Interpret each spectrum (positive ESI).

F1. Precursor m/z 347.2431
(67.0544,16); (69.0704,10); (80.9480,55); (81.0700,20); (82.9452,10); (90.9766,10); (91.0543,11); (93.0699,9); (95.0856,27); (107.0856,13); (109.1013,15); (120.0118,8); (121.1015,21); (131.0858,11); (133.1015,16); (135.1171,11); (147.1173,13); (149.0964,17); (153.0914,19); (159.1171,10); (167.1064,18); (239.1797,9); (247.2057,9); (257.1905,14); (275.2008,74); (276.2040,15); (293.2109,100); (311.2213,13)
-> C18H35O6+; most likely C18H34O6 as [M+H]+. No structure assigned. Likely class: Fatty Acyls. (p = 0.94). RT 225 s.
Annotated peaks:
- 67.0544 = C5H7+
- 69.0704 = C5H9+
- 81.0700 = C6H9+
- 91.0543 = C7H7+
- 93.0699 = C7H9+
- 95.0856 = C7H11+
- 107.0856 = C8H11+
- 109.1013 = C8H13+
- 121.1015 = C9H13+
- 131.0858 = C10H11+
- 133.1015 = C10H13+
- 135.1171 = C10H15+
- 147.1173 = C11H15+
- 149.0964 = C10H13O+ (loss of C8H22O5)
- 153.0914 = C9H13O2+ (loss of C9H22O4)
- 159.1171 = C12H15+ (loss of C6H20O6)
- 167.1064 = C10H15O2+ (loss of C8H20O4)
- 247.2057 = C17H27O+ (loss of CH8O5)
- 257.1905 = C18H25O+ (loss of H10O5)
- 275.2008 = C18H27O2+ (loss of H8O4)
- 293.2109 = C18H29O3+ (loss of 3 H2O)
- 311.2213 = C18H31O4+ (loss of 2 H2O)
Chance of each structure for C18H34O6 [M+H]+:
- Phloionic acid, O=C(O)CCCCCCCC(O)C(O)CCCCCCCC(=O)O: 30%
- something else: 70%

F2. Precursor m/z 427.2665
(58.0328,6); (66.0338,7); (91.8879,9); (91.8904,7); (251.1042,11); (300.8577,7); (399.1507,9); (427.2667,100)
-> The ion is C21H40NaO7+. Another ion of the same compound would help confirm this. RT 231 s.

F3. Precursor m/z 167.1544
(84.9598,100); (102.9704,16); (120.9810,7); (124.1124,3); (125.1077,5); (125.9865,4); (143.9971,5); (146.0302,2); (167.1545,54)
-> Ion formula probably C10H19N2+. The call may need more than this one scan. Some main peaks are unassigned, so the spectrum may be mixed. RT 214 s.

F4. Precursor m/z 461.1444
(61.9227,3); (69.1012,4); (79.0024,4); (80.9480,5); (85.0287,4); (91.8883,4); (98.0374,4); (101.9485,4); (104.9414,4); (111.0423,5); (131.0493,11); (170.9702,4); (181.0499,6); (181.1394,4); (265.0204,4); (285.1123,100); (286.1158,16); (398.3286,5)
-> C23H25O10+; most likely C23H24O10 as [M+H]+. No structure assigned. This scan alone may not settle the call. (p = 0.89). RT 235 s.
Annotated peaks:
- 85.0287 = C4H5O2+
- 131.0493 = C9H7O+
- 181.0499 = C9H9O4+
- 265.0204 = C8H9O10+ (loss of C15H16)
- 285.1123 = C17H17O4+ (loss of C6H8O6)

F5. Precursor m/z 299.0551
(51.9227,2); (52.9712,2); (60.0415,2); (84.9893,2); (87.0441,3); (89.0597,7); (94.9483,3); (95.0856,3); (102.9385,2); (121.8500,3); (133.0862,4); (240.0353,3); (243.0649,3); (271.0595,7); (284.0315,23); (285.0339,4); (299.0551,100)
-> The ion is C16H11O6+. RT 227 s.

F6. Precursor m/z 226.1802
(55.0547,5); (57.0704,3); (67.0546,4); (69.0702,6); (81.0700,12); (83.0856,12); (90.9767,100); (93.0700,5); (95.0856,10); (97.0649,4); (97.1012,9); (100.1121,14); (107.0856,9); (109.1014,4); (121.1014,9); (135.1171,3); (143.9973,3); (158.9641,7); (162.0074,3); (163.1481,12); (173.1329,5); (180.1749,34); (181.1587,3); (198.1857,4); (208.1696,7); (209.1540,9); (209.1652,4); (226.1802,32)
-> Ion formula probably C13H24NO2+. RT 228 s.

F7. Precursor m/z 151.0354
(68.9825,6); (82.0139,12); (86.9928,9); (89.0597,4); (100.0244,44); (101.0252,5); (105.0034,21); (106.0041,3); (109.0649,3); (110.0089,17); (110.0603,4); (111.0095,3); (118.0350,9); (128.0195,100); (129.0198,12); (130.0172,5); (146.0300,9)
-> Probably not a sample metabolite as such: magnesium adduct ion, MgC5H7N2O2+. (p = 0.79). RT 233 s.

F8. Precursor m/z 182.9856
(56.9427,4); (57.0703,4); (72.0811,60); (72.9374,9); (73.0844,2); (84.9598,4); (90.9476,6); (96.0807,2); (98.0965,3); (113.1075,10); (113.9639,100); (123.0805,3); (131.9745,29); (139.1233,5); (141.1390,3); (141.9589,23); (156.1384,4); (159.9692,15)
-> Probably not a sample metabolite as such: iron adduct ion, FeC5H7N2O2+. (p = 0.82). RT 219 s.

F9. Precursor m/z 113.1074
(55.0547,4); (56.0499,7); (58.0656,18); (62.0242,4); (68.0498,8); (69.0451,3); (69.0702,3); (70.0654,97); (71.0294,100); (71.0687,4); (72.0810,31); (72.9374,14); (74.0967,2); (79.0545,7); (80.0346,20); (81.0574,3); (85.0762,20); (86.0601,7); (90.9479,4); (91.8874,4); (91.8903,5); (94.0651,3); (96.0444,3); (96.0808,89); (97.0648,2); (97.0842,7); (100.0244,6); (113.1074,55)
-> The ion is C6H13N2+. (p = 1.00). RT 220 s.
Annotated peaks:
- 56.0499 = C3H6N+ (loss of C3H7N)
- 58.0656 = C3H8N+ (loss of C3H5N)
- 68.0498 = C4H6N+ (loss of C2H7N)
- 70.0654 = C4H8N+ (loss of C2H5N)
- 72.0810 = C4H10N+ (loss of C2H3N)
- 85.0762 = C4H9N2+ (loss of C2H4)
- 96.0808 = C6H10N+ (loss of NH3)
- 113.1074 = precursor

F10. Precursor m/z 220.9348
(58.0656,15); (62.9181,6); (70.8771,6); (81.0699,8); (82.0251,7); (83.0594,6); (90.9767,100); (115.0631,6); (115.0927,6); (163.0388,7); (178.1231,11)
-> Likely inorganic or metal-containing ion. (p = 0.80). RT 213 s.

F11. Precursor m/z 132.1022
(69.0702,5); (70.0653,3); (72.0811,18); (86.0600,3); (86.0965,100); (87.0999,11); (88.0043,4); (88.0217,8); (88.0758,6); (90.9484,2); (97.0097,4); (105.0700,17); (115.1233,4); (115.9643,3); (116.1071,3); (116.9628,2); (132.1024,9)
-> Tentatively Leucine, CC(C)CC(N)C(=O)O or a related isomer (C6H13NO2, [M+H]+). Likely class: Carboxylic acids and derivatives. (p = 0.69). RT 225 s.
Annotated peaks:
- 69.0702 = C5H9+ (loss of CH5NO2)
- 72.0811 = C4H10N+ (loss of C2H4O2)
- 86.0965 = C5H12N+ (loss of CH2O2)
- 88.0758 = C4H10NO+ (loss of C2H4O)
- 132.1024 = precursor
Chance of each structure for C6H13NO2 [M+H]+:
- Leucine, CC(C)CC(N)C(=O)O: 69%
- Isoleucine, CCC(C)C(N)C(=O)O: 5%
- something else: 26%

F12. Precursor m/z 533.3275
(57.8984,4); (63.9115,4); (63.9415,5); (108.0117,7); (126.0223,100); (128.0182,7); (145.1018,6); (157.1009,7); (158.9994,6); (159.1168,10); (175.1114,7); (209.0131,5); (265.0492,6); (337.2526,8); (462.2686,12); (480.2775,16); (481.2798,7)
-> Likely taurohyocholic acid, CC(CCC(=O)NCCS(=O)(=O)O)C1CCC2C3C(O)C(O)C4CC(O)CCC4(C)C3CCC12C or a close isomer (C26H45NO7S, [M+NH4]+). Likely class: Steroids and steroid derivatives. (p = 0.70). RT 209 s.
Annotated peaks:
- 108.0117 = C2H6NO2S+
- 126.0223 = C2H8NO3S+
- 128.0182 = CH6NO6+
- 145.1018 = C11H13+
- 157.1009 = C12H13+
- 159.1168 = C12H15+
- 175.1114 = C12H15O+
- 462.2686 = C26H40NO4S+ (loss of H9NO3)
- 480.2775 = C26H42NO5S+ (loss of 2 H2O + NH3)
Chance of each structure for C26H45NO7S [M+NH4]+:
- taurohyocholic acid, CC(CCC(=O)NCCS(=O)(=O)O)C1CCC2C3C(O)C(O)C4CC(O)CCC4(C)C3CCC12C: 41%
- CC(CCC(=O)NCCS(=O)(=O)O)C1CCC2C3(O)CCC4CC(O)CCC4(C)C3CC(O)C12C: 10%
- CC(CCC(=O)NCCS(=O)(=O)O)C1CCC2(O)C3C(O)CC4CC(O)CCC4(C)C3CCC12C: 10%
- CC(CCC(=O)NCCS(=O)(=O)O)C1CCC2C3C(O)CC4CC(O)CCC4(C)C3(O)CCC12C: 4%
- something else: 35%

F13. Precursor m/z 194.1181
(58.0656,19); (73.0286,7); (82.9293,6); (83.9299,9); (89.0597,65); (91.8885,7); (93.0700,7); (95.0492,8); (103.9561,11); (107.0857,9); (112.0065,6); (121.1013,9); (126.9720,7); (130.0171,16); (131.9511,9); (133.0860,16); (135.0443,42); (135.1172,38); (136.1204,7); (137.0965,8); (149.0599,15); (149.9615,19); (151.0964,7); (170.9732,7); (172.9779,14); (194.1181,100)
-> Ion formula probably C11H16NO2+. This scan alone may not settle the call. (p = 0.76). RT 223 s.
Annotated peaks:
- 58.0656 = C3H8N+ (loss of C8H8O2)
- 73.0286 = C3H5O2+ (loss of C8H11N)
- 93.0700 = C7H9+ (loss of C4H7NO2)
- 95.0492 = C6H7O+ (loss of C5H9NO)
- 107.0857 = C8H11+ (loss of C3H5NO2)
- 121.1013 = C9H13+ (loss of C2H3NO2)
- 135.0443 = C8H7O2+ (loss of C3H9N)
- 135.1172 = C10H15+ (loss of CHNO2)
- 137.0965 = C9H13O+ (loss of C2H3NO)
- 149.0599 = C9H9O2+ (loss of C2H7N)
- 194.1181 = precursor
Chance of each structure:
- (3-carboxyphenyl)methyl-trimethylazanium, C[N+](C)(C)Cc1cccc(C(=O)O)c1 as [M]+: 24%
- (4-carboxyphenyl)methyl-trimethylazanium, C[N+](C)(C)Cc1ccc(C(=O)O)cc1 as [M]+: 13%
- 1,3-Benzodioxolylbutanamine, CCC(N)Cc1ccc2c(c1)OCO2 as [M+H]+: 5%
- something else: 58%

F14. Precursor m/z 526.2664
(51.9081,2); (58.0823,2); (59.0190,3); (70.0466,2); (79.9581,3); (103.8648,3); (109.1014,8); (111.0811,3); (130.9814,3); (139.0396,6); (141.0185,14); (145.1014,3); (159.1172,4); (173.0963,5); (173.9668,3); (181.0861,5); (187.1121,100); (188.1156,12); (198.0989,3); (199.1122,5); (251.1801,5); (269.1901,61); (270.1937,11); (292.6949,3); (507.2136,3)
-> By mass alone: 139.0396 C7H7O3+, 109.1014 C8H13+. Formula: undetermined. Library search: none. RT 208 s.

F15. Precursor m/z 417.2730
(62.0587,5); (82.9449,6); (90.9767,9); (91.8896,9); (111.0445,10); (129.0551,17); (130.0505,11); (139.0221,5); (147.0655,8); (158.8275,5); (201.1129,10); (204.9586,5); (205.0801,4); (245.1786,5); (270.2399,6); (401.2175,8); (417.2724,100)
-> The ion is C22H38N2NaO4+. Another ion of the same compound would help confirm this. RT 230 s.

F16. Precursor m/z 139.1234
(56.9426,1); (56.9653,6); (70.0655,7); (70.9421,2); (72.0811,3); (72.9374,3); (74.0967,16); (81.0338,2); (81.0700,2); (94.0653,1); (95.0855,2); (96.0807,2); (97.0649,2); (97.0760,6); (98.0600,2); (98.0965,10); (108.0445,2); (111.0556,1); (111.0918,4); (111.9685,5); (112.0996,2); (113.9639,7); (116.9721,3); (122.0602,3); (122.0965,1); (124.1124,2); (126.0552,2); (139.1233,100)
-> Ion formula probably C8H15N2+. This scan alone may not settle the call. (p = 0.87). RT 215 s.
Annotated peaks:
- 70.0655 = C4H8N+ (loss of C4H7N)
- 72.0811 = C4H10N+ (loss of C4H5N)
- 74.0967 = C4H12N+ (loss of C4H3N)
- 81.0700 = C6H9+ (loss of C2H6N2)
- 94.0653 = C6H8N+ (loss of C2H7N)
- 95.0855 = C7H11+ (loss of CH4N2)
- 96.0807 = C6H10N+ (loss of C2H5N)
- 97.0760 = C5H9N2+ (loss of C3H6)
- 98.0965 = C6H12N+ (loss of C2H3N)
- 111.0918 = C6H11N2+ (loss of C2H4)
- 122.0965 = C8H12N+ (loss of NH3)
- 139.1233 = precursor

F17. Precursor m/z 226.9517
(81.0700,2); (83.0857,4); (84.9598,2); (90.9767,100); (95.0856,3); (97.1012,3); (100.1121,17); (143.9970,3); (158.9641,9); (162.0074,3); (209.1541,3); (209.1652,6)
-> Probably not a sample metabolite as such: salt cluster ion, C3H3O6Na4+. (p = 0.97). RT 236 s.

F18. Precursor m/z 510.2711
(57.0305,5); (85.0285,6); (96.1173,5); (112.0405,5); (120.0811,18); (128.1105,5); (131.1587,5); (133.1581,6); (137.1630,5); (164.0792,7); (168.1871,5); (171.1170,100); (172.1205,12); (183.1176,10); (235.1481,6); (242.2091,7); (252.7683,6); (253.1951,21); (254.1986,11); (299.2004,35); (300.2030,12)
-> Ion formula probably C26H40NO9+. (p = 0.58). RT 232 s.
Annotated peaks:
- 85.0285 = C4H5O2+
- 171.1170 = C13H15+
- 183.1176 = C14H15+
- 235.1481 = C18H19+
- 253.1951 = C19H25+
- 299.2004 = C20H27O2+

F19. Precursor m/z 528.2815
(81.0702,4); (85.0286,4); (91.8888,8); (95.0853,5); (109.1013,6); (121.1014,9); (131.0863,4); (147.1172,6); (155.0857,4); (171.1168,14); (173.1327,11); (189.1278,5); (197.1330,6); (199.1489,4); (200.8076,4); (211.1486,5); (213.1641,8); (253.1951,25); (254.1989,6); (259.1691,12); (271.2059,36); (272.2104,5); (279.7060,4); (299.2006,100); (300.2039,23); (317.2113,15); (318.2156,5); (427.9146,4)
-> C26H42NO10+; most likely C26H38O10 as [M+NH4]+. No structure assigned. (p = 0.72). RT 216 s.
Annotated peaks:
- 81.0702 = C6H9+
- 85.0286 = C4H5O2+
- 95.0853 = C7H11+
- 109.1013 = C8H13+
- 121.1014 = C9H13+
- 131.0863 = C10H11+
- 147.1172 = C11H15+
- 155.0857 = C12H11+
- 171.1168 = C13H15+
- 173.1327 = C13H17+
- 189.1278 = C13H17O+
- 197.1330 = C15H17+
- 199.1489 = C15H19+
- 211.1486 = C16H19+
- 213.1641 = C16H21+
- 253.1951 = C19H25+
- 259.1691 = C17H23O2+
- 271.2059 = C19H27O+
- 299.2006 = C20H27O2+
- 317.2113 = C20H29O3+

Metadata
Sample origin: Mus musculus
MS platform: Q Exactive
Material: feces
Treatment: mono-colonized with Neisseria mucosa
Project: Mono-Colonized GF Reporter Mice
MassIVE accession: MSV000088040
